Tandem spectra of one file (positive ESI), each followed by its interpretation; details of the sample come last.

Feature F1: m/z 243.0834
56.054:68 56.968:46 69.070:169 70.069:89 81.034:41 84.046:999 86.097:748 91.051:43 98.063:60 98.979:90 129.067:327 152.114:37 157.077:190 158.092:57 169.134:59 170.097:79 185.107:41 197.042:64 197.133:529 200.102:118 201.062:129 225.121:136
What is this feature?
Small ions: 170.097 C12H12N+, 69.070 C5H9+. Observed at 256 s.

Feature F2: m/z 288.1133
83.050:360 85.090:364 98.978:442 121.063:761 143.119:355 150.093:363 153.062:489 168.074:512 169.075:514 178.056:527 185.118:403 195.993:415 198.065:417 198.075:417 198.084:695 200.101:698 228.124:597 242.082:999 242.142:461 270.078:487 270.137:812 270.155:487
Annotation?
Small ions: 150.093 C9H12NO+, 83.050 C5H7O+. Observed at 257 s.

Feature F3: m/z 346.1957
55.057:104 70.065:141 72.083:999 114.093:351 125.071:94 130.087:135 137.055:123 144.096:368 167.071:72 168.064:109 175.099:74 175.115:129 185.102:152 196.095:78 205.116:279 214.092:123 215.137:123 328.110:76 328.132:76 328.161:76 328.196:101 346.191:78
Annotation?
Ion formula probably C15H28N3O6+. The call may need more than this one scan. Observed at 259 s.

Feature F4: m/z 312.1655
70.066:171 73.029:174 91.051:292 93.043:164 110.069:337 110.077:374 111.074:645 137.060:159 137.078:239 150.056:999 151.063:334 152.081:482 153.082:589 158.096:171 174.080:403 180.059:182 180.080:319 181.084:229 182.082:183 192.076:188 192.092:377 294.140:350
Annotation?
Small ions: 73.029 C3H5O2+, 70.066 C4H8N+. Often a marker: 70.066 (proline immonium); isomers are possible. Observed at 254 s.

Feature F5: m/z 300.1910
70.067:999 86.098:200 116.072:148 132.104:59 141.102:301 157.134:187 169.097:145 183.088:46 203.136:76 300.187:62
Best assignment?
Composition C14H26N3O4+; not identified further. This scan alone may not settle the call. Much of the strong signal is not assigned to this ion. Observed at 257 s.

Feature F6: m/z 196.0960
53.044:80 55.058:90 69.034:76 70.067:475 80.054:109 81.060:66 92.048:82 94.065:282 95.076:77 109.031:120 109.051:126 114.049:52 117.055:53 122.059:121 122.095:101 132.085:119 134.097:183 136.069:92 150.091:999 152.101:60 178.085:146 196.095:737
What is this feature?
Losses from the precursor: CH2O2 to 150.091, C2H2O3 to 122.095. Small ions: 134.097 C9H12N+, 117.055 C5H9O3+, 94.065 C6H8N+. Observed at 258 s.

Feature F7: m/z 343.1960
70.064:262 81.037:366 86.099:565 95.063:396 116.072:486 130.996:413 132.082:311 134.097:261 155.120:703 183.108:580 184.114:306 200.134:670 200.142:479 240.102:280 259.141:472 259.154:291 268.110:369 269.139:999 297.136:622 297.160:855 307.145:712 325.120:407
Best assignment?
Ion formula probably C15H27N4O5+. The call may need more than this one scan. Observed at 254 s.

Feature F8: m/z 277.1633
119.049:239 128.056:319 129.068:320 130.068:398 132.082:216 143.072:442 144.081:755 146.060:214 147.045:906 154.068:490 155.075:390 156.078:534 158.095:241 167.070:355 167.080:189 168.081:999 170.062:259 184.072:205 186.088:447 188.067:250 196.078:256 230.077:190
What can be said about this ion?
Unassigned. Observed at 257 s.

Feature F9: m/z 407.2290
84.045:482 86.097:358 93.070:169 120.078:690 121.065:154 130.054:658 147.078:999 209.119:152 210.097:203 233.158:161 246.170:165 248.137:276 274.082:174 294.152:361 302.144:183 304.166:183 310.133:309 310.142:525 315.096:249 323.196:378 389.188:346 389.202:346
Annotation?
Ion formula probably C20H31N4O5+. Observed at 254 s.
Annotated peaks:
- m/z 84.045 C4H6NO+
- m/z 86.097 C5H12N+
- m/z 93.070 C7H9+
- m/z 121.065 C8H9O+
- m/z 209.119 C12H17O3+
- m/z 246.170 C12H24NO4+
- m/z 304.166 C16H22N3O3+
- m/z 310.133 C18H18N2O3+•
- m/z 310.142 C14H20N3O5+ (C6H11N lost)
- m/z 323.196 C17H27N2O4+ (C3H4N2O lost)
Structure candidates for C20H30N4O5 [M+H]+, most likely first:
- Phe-Leu-Gln, CC(C)CC(NC(=O)C(N)Cc1ccccc1)C(=O)NC(CCC(N)=O)C(=O)O: 0.14
- Leu-Phe-Gln, CC(C)CC(N)C(=O)NC(Cc1ccccc1)C(=O)NC(CCC(N)=O)C(=O)O: 0.11
- Ile-Phe-Gln, CCC(C)C(N)C(=O)NC(Cc1ccccc1)C(=O)NC(CCC(N)=O)C(=O)O: 0.09
- Phe-Ile-Gln, CCC(C)C(NC(=O)C(N)Cc1ccccc1)C(=O)NC(CCC(N)=O)C(=O)O: 0.05
- other: 0.61

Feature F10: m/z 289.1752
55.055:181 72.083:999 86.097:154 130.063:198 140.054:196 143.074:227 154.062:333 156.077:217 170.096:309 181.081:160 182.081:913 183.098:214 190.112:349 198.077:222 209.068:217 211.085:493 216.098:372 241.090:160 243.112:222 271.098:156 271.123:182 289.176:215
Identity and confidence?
Ion formula probably C13H25N2O5+. This scan alone may not settle the call. Observed at 255 s.

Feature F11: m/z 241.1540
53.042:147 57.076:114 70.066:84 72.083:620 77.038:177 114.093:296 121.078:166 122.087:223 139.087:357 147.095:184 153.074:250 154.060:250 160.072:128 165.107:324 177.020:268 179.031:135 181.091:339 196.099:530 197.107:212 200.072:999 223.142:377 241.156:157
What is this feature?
Ion formula probably C12H21N2O3+. Much of the strong signal is not assigned to this ion. Observed at 258 s.

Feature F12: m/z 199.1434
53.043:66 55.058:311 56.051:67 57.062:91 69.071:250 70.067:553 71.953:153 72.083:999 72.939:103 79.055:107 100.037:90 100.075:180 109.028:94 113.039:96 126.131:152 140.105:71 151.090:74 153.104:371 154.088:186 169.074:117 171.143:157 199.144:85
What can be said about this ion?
Ion formula probably C10H19N2O2+. Much of the strong signal is not assigned to this ion. Observed at 256 s.

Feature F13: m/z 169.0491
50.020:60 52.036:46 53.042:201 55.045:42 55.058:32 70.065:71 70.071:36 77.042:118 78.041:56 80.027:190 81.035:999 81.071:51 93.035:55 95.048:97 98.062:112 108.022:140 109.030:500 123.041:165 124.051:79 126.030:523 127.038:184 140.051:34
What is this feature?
Small ions: 93.035 C6H5O+, 81.035 C5H5O+. Observed at 255 s.

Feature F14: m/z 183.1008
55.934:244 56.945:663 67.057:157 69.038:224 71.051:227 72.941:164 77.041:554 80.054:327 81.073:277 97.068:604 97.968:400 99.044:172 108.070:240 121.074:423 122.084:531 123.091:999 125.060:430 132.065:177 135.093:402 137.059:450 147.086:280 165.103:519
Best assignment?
Losses from the precursor: C2H6O to 137.059, C2H5NO2 to 108.070. Observed at 256 s.

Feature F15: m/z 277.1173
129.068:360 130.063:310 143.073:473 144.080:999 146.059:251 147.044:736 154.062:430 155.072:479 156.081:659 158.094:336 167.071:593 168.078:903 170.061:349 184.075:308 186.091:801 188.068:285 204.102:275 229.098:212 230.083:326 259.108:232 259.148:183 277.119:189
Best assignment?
Losses from the precursor: H2O to 259.108. Small ions: 156.081 C11H10N+. Observed at 256 s.

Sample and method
Source given for the study: vinegar
Instrument: Agilent 5977B,  TripleTOF5600
Material: commercial vinegar
Dataset: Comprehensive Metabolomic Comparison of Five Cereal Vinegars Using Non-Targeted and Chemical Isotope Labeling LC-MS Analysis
Tags: GC-MS, LC-MS
Accession: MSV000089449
